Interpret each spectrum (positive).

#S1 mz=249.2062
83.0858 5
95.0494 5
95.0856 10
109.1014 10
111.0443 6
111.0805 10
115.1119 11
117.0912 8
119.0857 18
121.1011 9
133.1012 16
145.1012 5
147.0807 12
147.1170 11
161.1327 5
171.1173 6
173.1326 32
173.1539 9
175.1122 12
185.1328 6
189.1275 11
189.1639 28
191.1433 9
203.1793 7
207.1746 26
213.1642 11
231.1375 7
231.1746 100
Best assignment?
Tentative composition C13H29O4+. A better scan would help confirm this. Much of the strong signal is not assigned to this ion. RT 8.4 min.

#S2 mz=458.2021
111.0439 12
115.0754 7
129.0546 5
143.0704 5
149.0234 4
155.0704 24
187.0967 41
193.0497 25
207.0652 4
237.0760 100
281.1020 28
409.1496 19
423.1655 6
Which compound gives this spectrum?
Ion C21H32NO10+, likely [M+NH4]+ of C21H28O10; structure open. RT 8.1 min.
Peaks:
111.0439: C6H7O2+
115.0754: C6H11O2+
129.0546: C6H9O3+
143.0704: C7H11O3+
149.0234: C8H5O3+
155.0704: C8H11O3+
187.0967: C9H15O4+
193.0497: C10H9O4+
207.0652: C11H11O4+
237.0760: C12H13O5+
281.1020: C14H17O6+ (C7H15NO4 lost)
409.1496: C20H25O9+ (CH7NO lost)
423.1655: C21H27O9+ (H2O + NH3 lost)

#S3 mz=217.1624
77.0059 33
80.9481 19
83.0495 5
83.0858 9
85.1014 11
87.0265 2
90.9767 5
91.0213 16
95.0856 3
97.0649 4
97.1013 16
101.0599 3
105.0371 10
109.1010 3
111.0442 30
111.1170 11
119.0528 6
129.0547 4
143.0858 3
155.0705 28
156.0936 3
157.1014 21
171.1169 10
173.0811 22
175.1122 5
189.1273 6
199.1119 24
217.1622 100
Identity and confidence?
Tentative composition C12H25OS+. The call may need more than this one scan. RT 9.1 min.

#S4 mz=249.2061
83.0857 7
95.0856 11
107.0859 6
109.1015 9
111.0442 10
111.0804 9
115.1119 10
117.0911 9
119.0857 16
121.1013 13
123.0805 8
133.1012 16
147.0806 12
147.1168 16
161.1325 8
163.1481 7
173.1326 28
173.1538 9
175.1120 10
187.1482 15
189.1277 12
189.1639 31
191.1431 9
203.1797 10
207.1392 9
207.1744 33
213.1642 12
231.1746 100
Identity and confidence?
Tentative composition C13H29O4+. A better scan would help confirm this. Much of the strong signal is not assigned to this ion. RT 8.5 min.

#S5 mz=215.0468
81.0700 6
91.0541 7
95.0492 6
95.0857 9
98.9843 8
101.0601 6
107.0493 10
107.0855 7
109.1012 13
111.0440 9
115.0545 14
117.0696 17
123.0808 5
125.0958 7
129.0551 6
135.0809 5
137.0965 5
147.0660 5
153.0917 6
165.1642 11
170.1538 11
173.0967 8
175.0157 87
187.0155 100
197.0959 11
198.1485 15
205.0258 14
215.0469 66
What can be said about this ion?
Ion C9H12O4P+, likely [M+H]+ of C9H11O4P; structure open. RT 7.7 min.
Peaks:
81.0700: C6H9+ (C3H3O4P lost)
91.0541: C7H7+ (C2H5O4P lost)
95.0492: C6H7O+ (C3H5O3P lost)
95.0857: C7H11+ (C2HO4P lost)
98.9843: H4O4P+ (C9H8 lost)
107.0493: C7H7O+ (C2H5O3P lost)
107.0855: C8H11+ (CHO4P lost)
115.0545: C9H7+ (H5O4P lost)
117.0696: C9H9+ (H3PO4 lost)
123.0808: C8H11O+ (CHO3P lost)
135.0809: C9H11O+ (HPO3 lost)
175.0157: C6H8O4P+ (C3H4 lost)
187.0155: C7H8O4P+ (C2H4 lost)
215.0469: C9H12O4P+ (precursor)

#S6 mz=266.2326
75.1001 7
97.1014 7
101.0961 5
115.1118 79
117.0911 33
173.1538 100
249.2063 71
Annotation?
[M+NH4]+ of C13H28O4; best candidate, uncertain: Tri(propylene glycol) butyl ether, CCCCOCC(C)OCC(C)OCC(C)O. Class: Organooxygen compounds. RT 8.3 min.
Chance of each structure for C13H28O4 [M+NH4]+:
Tri(propylene glycol) butyl ether, CCCCOCC(C)OCC(C)OCC(C)O, p=70%
3-[3-(3-butoxypropoxy)propoxy]propan-1-ol, CCCCOCCCOCCCOCCCO, p=8%
something else, p=22%
Peaks:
97.1014: C7H13+ (C6H19NO4 lost)
101.0961: C6H13O+ (C7H19NO3 lost)
115.1118: C7H15O+ (C6H17NO3 lost)
117.0911: C6H13O2+ (C7H19NO2 lost)
173.1538: C10H21O2+ (C3H11NO2 lost)
249.2063: C13H29O4+ (NH3 lost)

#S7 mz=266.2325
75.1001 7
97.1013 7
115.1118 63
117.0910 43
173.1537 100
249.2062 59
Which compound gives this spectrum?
Likely Tri(propylene glycol) butyl ether, CCCCOCC(C)OCC(C)OCC(C)O (C13H28O4, [M+NH4]+). Class: Organooxygen compounds. RT 8.2 min.
Chance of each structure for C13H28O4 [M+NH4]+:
Tri(propylene glycol) butyl ether, CCCCOCC(C)OCC(C)OCC(C)O, p=71%
3-[3-(3-butoxypropoxy)propoxy]propan-1-ol, CCCCOCCCOCCCOCCCO, p=8%
something else, p=21%
Peaks:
97.1013: C7H13+ (C6H19NO4 lost)
115.1118: C7H15O+ (C6H17NO3 lost)
117.0910: C6H13O2+ (C7H19NO2 lost)
173.1537: C10H21O2+ (C3H11NO2 lost)
249.2062: C13H29O4+ (NH3 lost)

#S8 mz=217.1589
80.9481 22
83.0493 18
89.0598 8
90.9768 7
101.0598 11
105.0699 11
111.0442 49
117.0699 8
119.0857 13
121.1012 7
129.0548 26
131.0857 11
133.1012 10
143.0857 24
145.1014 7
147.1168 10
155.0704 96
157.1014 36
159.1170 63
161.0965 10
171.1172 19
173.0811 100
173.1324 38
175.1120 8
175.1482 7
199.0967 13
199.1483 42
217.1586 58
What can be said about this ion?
Ion formula C15H21O+; adduct and structure open. RT 7.8 min.

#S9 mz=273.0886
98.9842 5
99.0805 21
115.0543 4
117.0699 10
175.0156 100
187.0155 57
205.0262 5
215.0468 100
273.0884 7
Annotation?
Tentative composition C12H18O5P+. RT 7.7 min.
Peaks:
98.9842: H4O4P+ (C12H14O lost)
99.0805: C6H11O+ (C6H7O4P lost)
115.0543: C9H7+ (C3H11O5P lost)
117.0699: C9H9+ (C3H9O5P lost)
175.0156: C6H8O4P+ (C6H10O lost)
187.0155: C7H8O4P+ (C5H10O lost)
205.0262: C7H10O5P+ (C5H8 lost)
215.0468: C9H12O4P+ (C3H6O lost)
273.0884: C12H18O5P+ (precursor)

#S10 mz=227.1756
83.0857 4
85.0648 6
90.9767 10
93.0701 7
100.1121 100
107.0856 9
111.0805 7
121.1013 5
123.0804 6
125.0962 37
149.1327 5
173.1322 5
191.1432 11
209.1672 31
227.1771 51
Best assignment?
Ion C12H23N2O2+, likely [M+H]+ of C12H22N2O2; structure open. RT 7.9 min.
Chance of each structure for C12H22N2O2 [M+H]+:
1,8-diazacyclotetradecane-2,7-dione, O=C1CCCCC(=O)NCCCCCCN1, p=18%
something else, p=82%
Peaks:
83.0857: C6H11+ (C6H12N2O2 lost)
85.0648: C5H9O+ (C7H14N2O lost)
93.0701: C7H9+ (C5H14N2O2 lost)
100.1121: C6H14N+ (C6H9NO2 lost)
107.0856: C8H11+ (C4H12N2O2 lost)
111.0805: C7H11O+ (C5H12N2O lost)
121.1013: C9H13+ (C3H10N2O2 lost)
123.0804: C8H11O+ (C4H12N2O lost)
125.0962: C8H13O+ (C4H10N2O lost)
149.1327: C11H17+ (CH6N2O2 lost)
227.1771: C12H23N2O2+ (precursor)

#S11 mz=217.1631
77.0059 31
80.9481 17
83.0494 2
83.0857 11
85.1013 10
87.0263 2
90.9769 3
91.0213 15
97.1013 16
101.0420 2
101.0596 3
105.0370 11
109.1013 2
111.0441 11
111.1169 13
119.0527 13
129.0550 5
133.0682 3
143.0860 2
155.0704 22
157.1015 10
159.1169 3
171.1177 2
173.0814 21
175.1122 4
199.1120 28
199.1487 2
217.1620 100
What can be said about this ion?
Low-mass fragments fit 111.1169 C8H15+, 97.1013 C7H13+, 85.1013 C6H13+, 83.0857 C6H11+. Formula: undetermined. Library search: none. RT 9.0 min.

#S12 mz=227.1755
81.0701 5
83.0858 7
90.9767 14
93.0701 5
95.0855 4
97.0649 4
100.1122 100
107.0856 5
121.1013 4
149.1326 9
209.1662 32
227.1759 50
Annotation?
[M+H]+ of C12H22N2O2; best candidate, uncertain: 1,8-diazacyclotetradecane-2,7-dione, O=C1CCCCC(=O)NCCCCCCN1. RT 8.4 min.
Chance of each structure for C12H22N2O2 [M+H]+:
1,8-diazacyclotetradecane-2,7-dione, O=C1CCCCC(=O)NCCCCCCN1, p=62%
something else, p=38%
Peaks:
81.0701: C6H9+ (C6H14N2O2 lost)
83.0858: C6H11+ (C6H12N2O2 lost)
93.0701: C7H9+ (C5H14N2O2 lost)
95.0855: C7H11+ (C5H12N2O2 lost)
97.0649: C6H9O+ (C6H14N2O lost)
100.1122: C6H14N+ (C6H9NO2 lost)
107.0856: C8H11+ (C4H12N2O2 lost)
121.1013: C9H13+ (C3H10N2O2 lost)
149.1326: C11H17+ (CH6N2O2 lost)
227.1759: C12H23N2O2+ (precursor)

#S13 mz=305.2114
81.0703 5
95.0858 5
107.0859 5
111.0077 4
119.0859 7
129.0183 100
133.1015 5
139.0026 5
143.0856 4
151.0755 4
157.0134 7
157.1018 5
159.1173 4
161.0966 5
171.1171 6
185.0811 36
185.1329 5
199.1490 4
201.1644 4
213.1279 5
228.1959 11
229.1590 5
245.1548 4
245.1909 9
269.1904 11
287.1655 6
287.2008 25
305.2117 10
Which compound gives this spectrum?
Ion formula C19H29O3+; adduct and structure open. Much of the strong signal is not assigned to this ion. RT 8.7 min.

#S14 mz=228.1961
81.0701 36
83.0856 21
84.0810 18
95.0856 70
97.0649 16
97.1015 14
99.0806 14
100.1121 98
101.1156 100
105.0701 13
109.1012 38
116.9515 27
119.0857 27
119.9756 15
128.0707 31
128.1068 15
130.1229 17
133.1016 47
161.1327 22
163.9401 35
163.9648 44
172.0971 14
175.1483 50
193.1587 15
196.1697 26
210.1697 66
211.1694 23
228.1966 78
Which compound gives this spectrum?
Ion C13H26NO2+, likely [M+H]+ of C13H25NO2; structure open. RT 8.7 min.
Peaks:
81.0701: C6H9+ (C7H17NO2 lost)
83.0856: C6H11+ (C7H15NO2 lost)
84.0810: C5H10N+ (C8H16O2 lost)
95.0856: C7H11+ (C6H15NO2 lost)
97.0649: C6H9O+ (C7H17NO lost)
97.1015: C7H13+ (C6H13NO2 lost)
99.0806: C6H11O+ (C7H15NO lost)
100.1121: C6H14N+ (C7H12O2 lost)
105.0701: C8H9+ (C5H17NO2 lost)
109.1012: C8H13+ (C5H13NO2 lost)
119.0857: C9H11+ (C4H15NO2 lost)
128.0707: C6H10NO2+ (C7H16 lost)
128.1068: C7H14NO+ (C6H12O lost)
130.1229: C7H16NO+ (C6H10O lost)
133.1016: C10H13+ (C3H13NO2 lost)
161.1327: C12H17+ (CH9NO2 lost)
175.1483: C13H19+ (2 H2O + NH3 lost)
193.1587: C13H21O+ (H2O + NH3 lost)
196.1697: C12H22NO+ (CH4O lost)
211.1694: C13H23O2+ (NH3 lost)
228.1966: C13H26NO2+ (precursor)

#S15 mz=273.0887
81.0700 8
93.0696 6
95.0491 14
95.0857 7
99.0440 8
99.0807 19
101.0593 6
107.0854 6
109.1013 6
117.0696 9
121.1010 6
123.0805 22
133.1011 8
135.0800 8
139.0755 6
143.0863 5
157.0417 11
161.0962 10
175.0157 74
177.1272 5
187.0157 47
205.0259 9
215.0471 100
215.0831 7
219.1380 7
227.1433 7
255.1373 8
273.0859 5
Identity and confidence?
Tentative composition C12H18O5P+. RT 7.8 min.
Peaks:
81.0700: C6H9+ (C6H9O5P lost)
93.0696: C7H9+ (C5H9O5P lost)
95.0491: C6H7O+ (C6H11O4P lost)
95.0857: C7H11+ (C5H7O5P lost)
99.0440: C5H7O2+ (C7H11O3P lost)
99.0807: C6H11O+ (C6H7O4P lost)
101.0593: C5H9O2+ (C7H9O3P lost)
107.0854: C8H11+ (C4H7O5P lost)
109.1013: C8H13+ (C4H5O5P lost)
117.0696: C9H9+ (C3H9O5P lost)
121.1010: C9H13+ (C3H5O5P lost)
123.0805: C8H11O+ (C4H7O4P lost)
133.1011: C10H13+ (C2H5O5P lost)
135.0800: C9H11O+ (C3H7O4P lost)
139.0755: C8H11O2+ (C4H7O3P lost)
143.0863: C11H11+ (CH7O5P lost)
161.0962: C11H13O+ (CH5O4P lost)
175.0157: C6H8O4P+ (C6H10O lost)
177.1272: C12H17O+ (HO4P lost)
187.0157: C7H8O4P+ (C5H10O lost)
205.0259: C7H10O5P+ (C5H8 lost)
215.0471: C9H12O4P+ (C3H6O lost)
215.0831: C10H16O3P+ (C2H2O2 lost)
273.0859: C12H18O5P+ (precursor)

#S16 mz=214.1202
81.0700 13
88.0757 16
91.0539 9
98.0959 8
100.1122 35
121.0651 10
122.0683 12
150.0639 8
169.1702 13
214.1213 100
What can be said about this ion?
Low-mass fragments fit 121.0651 C8H9O+, 100.1122 C6H14N+, 91.0539 C7H7+, 88.0757 C4H10NO+, 81.0700 C6H9+. Formula: undetermined. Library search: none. RT 8.3 min.

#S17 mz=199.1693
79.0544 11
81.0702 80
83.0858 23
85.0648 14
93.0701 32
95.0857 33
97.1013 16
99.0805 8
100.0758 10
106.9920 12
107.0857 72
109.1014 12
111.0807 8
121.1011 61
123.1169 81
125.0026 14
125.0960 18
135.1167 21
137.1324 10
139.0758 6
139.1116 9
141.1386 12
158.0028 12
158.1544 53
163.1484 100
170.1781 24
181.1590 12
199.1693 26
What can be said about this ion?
Ion C12H23O2+, likely [M+H]+ of C12H22O2; structure open. RT 8.7 min.
Peaks:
79.0544: C6H7+ (C6H16O2 lost)
81.0702: C6H9+ (C6H14O2 lost)
83.0858: C6H11+ (C6H12O2 lost)
85.0648: C5H9O+ (C7H14O lost)
93.0701: C7H9+ (C5H14O2 lost)
95.0857: C7H11+ (C5H12O2 lost)
97.1013: C7H13+ (C5H10O2 lost)
99.0805: C6H11O+ (C6H12O lost)
107.0857: C8H11+ (C4H12O2 lost)
109.1014: C8H13+ (C4H10O2 lost)
111.0807: C7H11O+ (C5H12O lost)
121.1011: C9H13+ (C3H10O2 lost)
123.1169: C9H15+ (C3H8O2 lost)
125.0960: C8H13O+ (C4H10O lost)
135.1167: C10H15+ (C2H8O2 lost)
137.1324: C10H17+ (C2H6O2 lost)
139.1116: C9H15O+ (C3H8O lost)
163.1484: C12H19+ (2 H2O lost)
181.1590: C12H21O+ (H2O lost)
199.1693: C12H23O2+ (precursor)

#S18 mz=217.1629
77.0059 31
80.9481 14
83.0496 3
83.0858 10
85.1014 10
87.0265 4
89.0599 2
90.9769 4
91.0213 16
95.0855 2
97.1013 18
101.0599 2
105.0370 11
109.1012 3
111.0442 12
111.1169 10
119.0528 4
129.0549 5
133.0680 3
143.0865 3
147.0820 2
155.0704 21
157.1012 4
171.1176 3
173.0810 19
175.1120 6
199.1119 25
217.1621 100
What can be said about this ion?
Tentative composition C12H25OS+. The call may need more than this one scan. RT 8.9 min.
Peaks:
77.0059: C2H5OS+ (C10H20 lost)
83.0496: C5H7O+ (C7H18S lost)
83.0858: C6H11+ (C6H14OS lost)
85.1014: C6H13+ (C6H12OS lost)
87.0265: C4H7S+ (C8H18O lost)
91.0213: C3H7OS+ (C9H18 lost)
95.0855: C7H11+ (C5H14OS lost)
97.1013: C7H13+ (C5H12OS lost)
105.0370: C4H9OS+ (C8H16 lost)
109.1012: C8H13+ (C4H12OS lost)
111.1169: C8H15+ (C4H10OS lost)
119.0528: C5H11OS+ (C7H14 lost)
133.0680: C6H13OS+ (C6H12 lost)
217.1621: C12H25OS+ (precursor)

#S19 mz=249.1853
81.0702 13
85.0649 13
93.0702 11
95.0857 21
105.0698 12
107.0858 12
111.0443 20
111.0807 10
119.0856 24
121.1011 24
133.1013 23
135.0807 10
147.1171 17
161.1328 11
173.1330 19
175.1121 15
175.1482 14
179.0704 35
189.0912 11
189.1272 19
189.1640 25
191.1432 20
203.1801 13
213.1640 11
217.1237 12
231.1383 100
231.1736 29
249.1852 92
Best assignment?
Ion formula C16H25O2+; adduct and structure open. RT 9.8 min.
Peaks:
81.0702: C6H9+ (C10H16O2 lost)
85.0649: C5H9O+ (C11H16O lost)
93.0702: C7H9+ (C9H16O2 lost)
95.0857: C7H11+ (C9H14O2 lost)
105.0698: C8H9+ (C8H16O2 lost)
107.0858: C8H11+ (C8H14O2 lost)
111.0443: C6H7O2+ (C10H18 lost)
111.0807: C7H11O+ (C9H14O lost)
119.0856: C9H11+ (C7H14O2 lost)
121.1011: C9H13+ (C7H12O2 lost)
133.1013: C10H13+ (C6H12O2 lost)
135.0807: C9H11O+ (C7H14O lost)
147.1171: C11H15+ (C5H10O2 lost)
161.1328: C12H17+ (C4H8O2 lost)
173.1330: C13H17+ (C3H8O2 lost)
175.1121: C12H15O+ (C4H10O lost)
175.1482: C13H19+ (C3H6O2 lost)
189.1272: C13H17O+ (C3H8O lost)
189.1640: C14H21+ (C2H4O2 lost)
191.1432: C13H19O+ (C3H6O lost)
203.1801: C15H23+ (CH2O2 lost)
213.1640: C16H21+ (2 H2O lost)
249.1852: C16H25O2+ (precursor)

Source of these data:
Source given for the study: environmental samples
Mass spectrometer: Q Exactive
Setting: coral reef
Material: reef water dissolved organic matter
Project: Moorea2021 Diel PearlJam Recharge
Keywords: Coral reefs, DOM
